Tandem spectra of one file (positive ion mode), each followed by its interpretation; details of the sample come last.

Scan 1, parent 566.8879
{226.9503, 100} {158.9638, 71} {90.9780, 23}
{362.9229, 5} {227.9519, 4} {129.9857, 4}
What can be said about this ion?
Likely inorganic or metal-containing ion. Estimated probability 0.80. Elutes at 710 s.

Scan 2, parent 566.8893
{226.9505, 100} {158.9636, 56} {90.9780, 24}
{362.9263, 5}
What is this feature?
Likely inorganic or metal-containing ion. Estimated probability 0.80. Elutes at 732 s.

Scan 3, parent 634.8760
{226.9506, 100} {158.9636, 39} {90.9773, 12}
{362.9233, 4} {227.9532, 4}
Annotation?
Likely inorganic or metal-containing ion. Estimated probability 0.80. Elutes at 732 s.

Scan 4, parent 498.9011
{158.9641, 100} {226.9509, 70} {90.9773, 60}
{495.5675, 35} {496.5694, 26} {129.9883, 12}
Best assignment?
Likely salt cluster ion: C7H3O10F6Na6+. Estimated probability 0.96. Elutes at 704 s.

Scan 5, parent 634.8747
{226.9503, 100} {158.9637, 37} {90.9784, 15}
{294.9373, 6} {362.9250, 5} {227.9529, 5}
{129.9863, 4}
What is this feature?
Likely inorganic or metal-containing ion. Estimated probability 0.80. Elutes at 716 s.

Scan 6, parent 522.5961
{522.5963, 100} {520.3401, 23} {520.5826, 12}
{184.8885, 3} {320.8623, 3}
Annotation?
Ion formula C36H76N+; adduct and structure open. Elutes at 706 s.

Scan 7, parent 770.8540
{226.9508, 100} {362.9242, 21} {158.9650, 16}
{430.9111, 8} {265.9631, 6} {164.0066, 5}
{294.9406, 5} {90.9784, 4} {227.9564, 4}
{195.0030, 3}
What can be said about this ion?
Likely salt cluster ion: C11H7O18F6Na10+. A better scan would help confirm this. Estimated probability 0.79. Elutes at 719 s.

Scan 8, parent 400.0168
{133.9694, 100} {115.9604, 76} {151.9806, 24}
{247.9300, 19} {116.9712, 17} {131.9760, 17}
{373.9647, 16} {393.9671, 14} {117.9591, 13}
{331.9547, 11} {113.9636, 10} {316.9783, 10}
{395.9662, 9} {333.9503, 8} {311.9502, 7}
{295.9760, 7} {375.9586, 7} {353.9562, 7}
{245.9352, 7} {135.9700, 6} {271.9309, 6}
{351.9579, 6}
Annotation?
Likely inorganic or metal-containing ion. Estimated probability 0.80. Elutes at 749 s.

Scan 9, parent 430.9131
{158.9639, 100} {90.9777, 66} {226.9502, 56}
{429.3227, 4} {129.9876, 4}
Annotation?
Likely inorganic or metal-containing ion. Estimated probability 0.80. Elutes at 715 s.

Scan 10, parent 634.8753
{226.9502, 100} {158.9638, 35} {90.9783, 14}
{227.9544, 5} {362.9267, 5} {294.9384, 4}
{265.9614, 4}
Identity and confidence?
Likely inorganic or metal-containing ion. Estimated probability 0.80. Elutes at 714 s.

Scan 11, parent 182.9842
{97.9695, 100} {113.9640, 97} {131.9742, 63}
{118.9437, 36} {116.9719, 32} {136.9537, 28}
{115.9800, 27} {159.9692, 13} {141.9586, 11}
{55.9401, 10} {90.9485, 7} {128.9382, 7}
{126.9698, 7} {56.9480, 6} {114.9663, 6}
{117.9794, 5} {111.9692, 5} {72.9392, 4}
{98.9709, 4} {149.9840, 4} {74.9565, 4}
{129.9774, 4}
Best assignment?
Likely inorganic or metal-containing ion. Estimated probability 0.80. Elutes at 739 s.

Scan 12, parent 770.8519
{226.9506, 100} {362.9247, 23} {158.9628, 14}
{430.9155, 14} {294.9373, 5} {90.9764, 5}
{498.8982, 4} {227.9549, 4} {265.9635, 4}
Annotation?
Likely salt cluster ion: C11H7O18F6Na10+. A better scan would help confirm this. Estimated probability 0.88. Elutes at 721 s.

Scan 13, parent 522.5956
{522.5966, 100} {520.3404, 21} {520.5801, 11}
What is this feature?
Ion formula C36H76N+; adduct and structure open. Elutes at 704 s.

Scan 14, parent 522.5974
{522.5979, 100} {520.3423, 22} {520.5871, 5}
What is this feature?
Ion formula C36H76N+; adduct and structure open. A better scan would help confirm this. Elutes at 696 s.

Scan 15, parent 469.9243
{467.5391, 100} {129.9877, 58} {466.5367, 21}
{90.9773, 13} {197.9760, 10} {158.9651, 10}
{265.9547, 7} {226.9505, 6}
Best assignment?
Likely inorganic or metal-containing ion. Estimated probability 0.80. Elutes at 699 s.

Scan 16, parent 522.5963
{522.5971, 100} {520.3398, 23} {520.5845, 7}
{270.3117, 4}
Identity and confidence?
Best ion formula, uncertain: C36H76N+. Elutes at 694 s.

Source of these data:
Organism or sample type: Mus musculus
MS platform: impact
Preparation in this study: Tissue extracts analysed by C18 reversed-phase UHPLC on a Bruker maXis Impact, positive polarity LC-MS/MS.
Method: C18 RP-UHPLC positive maXis Impact
Material: vagina
Treatment: GBS colonization
Repository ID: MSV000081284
